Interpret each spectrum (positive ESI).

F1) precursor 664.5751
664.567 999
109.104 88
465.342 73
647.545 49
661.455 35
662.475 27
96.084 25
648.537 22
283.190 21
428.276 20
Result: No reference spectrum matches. Formula: undetermined. Losses from the precursor: NH3 to 647.545. tR 34.5 min.

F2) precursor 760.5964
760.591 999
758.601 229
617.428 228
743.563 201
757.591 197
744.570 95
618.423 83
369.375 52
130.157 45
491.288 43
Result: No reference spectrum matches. Formula: undetermined. Losses from the precursor: NH3 to 743.563. Fragments with one fitting formula: 130.157 C8H20N+. tR 34.8 min.

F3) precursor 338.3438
338.341 999 [C22H44NO+ (precursor)]
321.317 356 [C22H41O+]
303.304 355 [C22H39+]
322.315 74
304.310 64
100.075 55 [C5H10NO+]
268.263 50 [C17H34NO+]
95.080 43
282.284 42
109.101 41 [C8H13+]
Result: Ion C22H44NO+, likely [M+H]+ of C22H43NO; structure open. tR 34.2 min.

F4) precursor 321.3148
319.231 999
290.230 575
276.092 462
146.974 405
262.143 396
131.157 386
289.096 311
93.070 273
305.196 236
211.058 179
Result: Best ion formula, uncertain: C22H41O+. This ion alone may not settle the call. Much of the strong signal is not assigned to this ion. tR 34.1 min.

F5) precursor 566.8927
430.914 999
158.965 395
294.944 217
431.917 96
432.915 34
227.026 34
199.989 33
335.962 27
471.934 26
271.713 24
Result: Reads as inorganic or metal-containing ion. tR 40.1 min.

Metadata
Organism or sample type: Streptomyces
Acquired on: micrOTOF-Q II
Study design: Marine bacteria isolated from Brazilian waters were grown in A1 liquid medium and extracted with ethyl acetate. The design compares different isolates against a medium-only control.
Preparation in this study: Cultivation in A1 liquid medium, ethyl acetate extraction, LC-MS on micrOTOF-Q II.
Method: micrOTOF-Q II
Material: bacterial culture extract
Extract: ethyl acetate
Strain: BRB-033
Medium: A1 liquid medium
Dataset: Marine Bacteria from Sao / Brazil
Tags: Marine, Bacteria
Repository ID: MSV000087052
